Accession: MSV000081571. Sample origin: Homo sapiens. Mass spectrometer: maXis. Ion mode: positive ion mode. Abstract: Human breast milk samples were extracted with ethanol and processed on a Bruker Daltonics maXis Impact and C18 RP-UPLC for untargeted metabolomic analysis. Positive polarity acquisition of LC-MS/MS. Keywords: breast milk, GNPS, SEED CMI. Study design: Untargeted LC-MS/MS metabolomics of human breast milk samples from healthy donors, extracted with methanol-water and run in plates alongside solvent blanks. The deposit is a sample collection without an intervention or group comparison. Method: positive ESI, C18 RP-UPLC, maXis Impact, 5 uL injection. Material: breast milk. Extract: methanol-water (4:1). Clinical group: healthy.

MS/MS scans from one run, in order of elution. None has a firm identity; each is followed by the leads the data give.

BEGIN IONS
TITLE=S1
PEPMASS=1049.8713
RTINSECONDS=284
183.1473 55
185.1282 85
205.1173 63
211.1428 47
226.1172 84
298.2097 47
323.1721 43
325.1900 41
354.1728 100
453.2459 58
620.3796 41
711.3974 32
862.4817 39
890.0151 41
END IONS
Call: No confident match or formula.

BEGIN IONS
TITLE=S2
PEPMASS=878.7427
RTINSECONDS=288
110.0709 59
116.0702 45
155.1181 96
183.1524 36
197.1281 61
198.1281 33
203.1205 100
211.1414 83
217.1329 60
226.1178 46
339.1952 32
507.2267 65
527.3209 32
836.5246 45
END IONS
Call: By mass alone: 155.1181 C8H15N2O+, 116.0702 C5H10NO2+, 110.0709 C5H8N3+. Possible markers: 110.0709 (histidine immonium).

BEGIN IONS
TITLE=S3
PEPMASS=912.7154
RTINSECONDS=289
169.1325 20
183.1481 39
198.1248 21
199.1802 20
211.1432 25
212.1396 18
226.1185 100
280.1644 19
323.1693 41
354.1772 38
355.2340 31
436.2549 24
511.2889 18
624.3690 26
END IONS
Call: Not annotated.

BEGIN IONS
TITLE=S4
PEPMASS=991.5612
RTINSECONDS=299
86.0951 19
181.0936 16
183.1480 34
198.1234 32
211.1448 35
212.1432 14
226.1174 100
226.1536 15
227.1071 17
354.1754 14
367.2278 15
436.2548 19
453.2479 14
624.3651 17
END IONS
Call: Not annotated.

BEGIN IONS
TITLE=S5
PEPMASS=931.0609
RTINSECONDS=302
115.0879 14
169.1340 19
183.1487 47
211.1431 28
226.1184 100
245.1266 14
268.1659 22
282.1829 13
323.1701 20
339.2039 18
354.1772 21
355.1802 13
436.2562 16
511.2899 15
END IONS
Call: By mass alone: 169.1340 C9H17N2O+.

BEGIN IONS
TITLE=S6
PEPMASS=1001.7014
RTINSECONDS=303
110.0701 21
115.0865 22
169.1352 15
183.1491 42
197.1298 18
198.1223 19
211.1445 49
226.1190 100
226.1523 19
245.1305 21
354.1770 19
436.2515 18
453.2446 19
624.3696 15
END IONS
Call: By mass alone: 115.0865 C5H11N2O+.

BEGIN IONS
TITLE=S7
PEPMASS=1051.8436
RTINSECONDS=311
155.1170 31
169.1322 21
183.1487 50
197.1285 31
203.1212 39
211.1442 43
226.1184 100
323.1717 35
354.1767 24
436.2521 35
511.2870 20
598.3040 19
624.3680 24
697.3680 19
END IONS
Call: No annotation.

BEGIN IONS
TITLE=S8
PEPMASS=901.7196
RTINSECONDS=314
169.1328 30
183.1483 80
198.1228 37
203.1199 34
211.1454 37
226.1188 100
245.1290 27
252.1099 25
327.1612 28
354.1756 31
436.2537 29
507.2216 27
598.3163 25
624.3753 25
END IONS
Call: Unassigned.
